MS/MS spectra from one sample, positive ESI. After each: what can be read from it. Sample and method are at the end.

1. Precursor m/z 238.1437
1) 158.856  5
2) 164.071  7 C9H10NO2+ (loss of C4H10O)
3) 182.081  17 C9H12NO3+ (loss of C4H8)
4) 199.033  4
5) 199.939  4
6) 238.144  100 C13H20NO3+ (precursor)
Result: Ion C13H20NO3+, likely [M+H]+ of C13H19NO3; structure open. Retention time: 2.8 min. Energy setting: 23.
Candidates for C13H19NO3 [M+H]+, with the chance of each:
  rhodoquinol, COc1c(N)c(O)c(C)c(CC=C(C)C)c1O, p=15%
  tert-butyl 4-acetyl-3,5-dimethyl-1H-pyrrole-2-carboxylate, CC(=O)c1c(C)[nH]c(C(=O)OC(C)(C)C)c1C, p=4%
  none of these, p=81%

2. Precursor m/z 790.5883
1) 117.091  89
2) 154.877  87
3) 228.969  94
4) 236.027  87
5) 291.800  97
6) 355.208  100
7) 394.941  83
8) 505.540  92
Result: Ion formula probably C39H84NO14+. A better scan would help confirm this. Retention time: 2.8 min. Energy setting: 23.

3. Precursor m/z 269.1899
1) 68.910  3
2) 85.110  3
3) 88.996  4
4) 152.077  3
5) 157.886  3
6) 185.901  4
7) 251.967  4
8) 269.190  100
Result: Ion formula probably C19H25O+. This ion alone may not settle the call. Retention time: 2.8 min. Energy setting: 23.

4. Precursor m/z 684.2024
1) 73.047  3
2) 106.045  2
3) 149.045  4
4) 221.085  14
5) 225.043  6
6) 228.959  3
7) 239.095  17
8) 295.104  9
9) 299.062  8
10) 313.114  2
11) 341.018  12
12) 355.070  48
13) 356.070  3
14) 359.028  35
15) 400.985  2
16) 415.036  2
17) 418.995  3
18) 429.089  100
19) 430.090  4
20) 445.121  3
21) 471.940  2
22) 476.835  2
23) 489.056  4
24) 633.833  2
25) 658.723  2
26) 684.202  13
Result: Reads as siloxane background ion. Retention time: 2.8 min. Energy setting: 23.

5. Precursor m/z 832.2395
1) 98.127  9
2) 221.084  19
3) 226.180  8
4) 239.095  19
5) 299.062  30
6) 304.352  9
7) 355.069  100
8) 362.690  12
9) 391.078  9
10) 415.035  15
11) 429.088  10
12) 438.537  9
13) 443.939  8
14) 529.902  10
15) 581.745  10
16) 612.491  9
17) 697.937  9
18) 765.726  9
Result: Reads as siloxane background ion. Retention time: 2.8 min. Energy setting: 23.

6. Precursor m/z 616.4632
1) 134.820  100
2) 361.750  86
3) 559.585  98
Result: The ion is C30H66NO11+. A better scan would help confirm this. Much of the strong signal is not assigned to this ion. Retention time: 2.8 min. Energy setting: 23.

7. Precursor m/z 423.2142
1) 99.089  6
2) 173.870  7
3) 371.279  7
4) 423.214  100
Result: Ion formula probably C24H32NaO5+. This ion alone may not settle the call. Retention time: 2.8 min. Energy setting: 23.

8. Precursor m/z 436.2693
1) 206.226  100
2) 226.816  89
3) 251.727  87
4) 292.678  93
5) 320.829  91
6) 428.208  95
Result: Ion formula probably C24H38NO6+. This ion alone may not settle the call. Much of the strong signal is not assigned to this ion. Retention time: 2.8 min. Energy setting: 23.

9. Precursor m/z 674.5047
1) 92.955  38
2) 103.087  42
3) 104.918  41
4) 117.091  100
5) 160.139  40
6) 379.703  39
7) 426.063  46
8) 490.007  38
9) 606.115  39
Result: Ion formula probably C33H72NO12+. A better scan would help confirm this. Much of the strong signal is not assigned to this ion. Retention time: 2.8 min. Energy setting: 23.

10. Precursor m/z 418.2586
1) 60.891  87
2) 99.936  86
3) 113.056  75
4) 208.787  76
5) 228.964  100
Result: Ion formula probably C24H36NO5+. Much of the strong signal is not assigned to this ion. Retention time: 2.8 min. Energy setting: 23.

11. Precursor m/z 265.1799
1) 57.070  7 C4H9+
2) 82.048  3
3) 101.033  4
4) 147.866  3
5) 209.117  8 C12H17O3+ (loss of C4H8)
6) 265.179  100 C16H25O3+ (precursor)
Result: Ion formula probably C16H25O3+. The spectrum may be mixed. Retention time: 2.8 min. Energy setting: 23.
Candidates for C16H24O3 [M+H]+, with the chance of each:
  Methyl 3,5-di-tert-butyl-4-hydroxybenzoate, COC(=O)c1cc(C(C)(C)C)c(O)c(C(C)(C)C)c1, p=28%
  CCCC1Oc2c(cc(OC)cc2C(C)(C)C)C1O, p=4%
  none of these, p=68%

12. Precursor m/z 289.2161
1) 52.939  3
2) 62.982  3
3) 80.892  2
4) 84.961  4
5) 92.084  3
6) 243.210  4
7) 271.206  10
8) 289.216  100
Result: The ion is C19H29O2+. Retention time: 2.8 min. Energy setting: 23.

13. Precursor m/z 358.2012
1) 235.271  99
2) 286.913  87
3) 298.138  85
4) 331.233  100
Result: Ion formula probably C21H28NO4+. Retention time: 2.8 min. Energy setting: 23.

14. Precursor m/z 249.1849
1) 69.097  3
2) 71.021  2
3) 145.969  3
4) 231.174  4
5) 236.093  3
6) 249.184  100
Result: Ion formula probably C16H25O2+. Retention time: 2.8 min. Energy setting: 23.

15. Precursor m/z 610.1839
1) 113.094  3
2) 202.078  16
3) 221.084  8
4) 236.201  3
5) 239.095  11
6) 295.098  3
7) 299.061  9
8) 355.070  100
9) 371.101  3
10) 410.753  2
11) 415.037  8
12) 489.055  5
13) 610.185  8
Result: Reads as siloxane background ion. Retention time: 2.8 min. Energy setting: 23.

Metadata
Sample origin: Homo sapiens
Instrument: Thermo Orbitrap Exploris 240
Treatment: HCMV infection (TB40/E-GFP)
Time: 48 hours post infection
Strain: HFF-hTERT fibroblasts
Material: cultured fibroblast cells
Sample: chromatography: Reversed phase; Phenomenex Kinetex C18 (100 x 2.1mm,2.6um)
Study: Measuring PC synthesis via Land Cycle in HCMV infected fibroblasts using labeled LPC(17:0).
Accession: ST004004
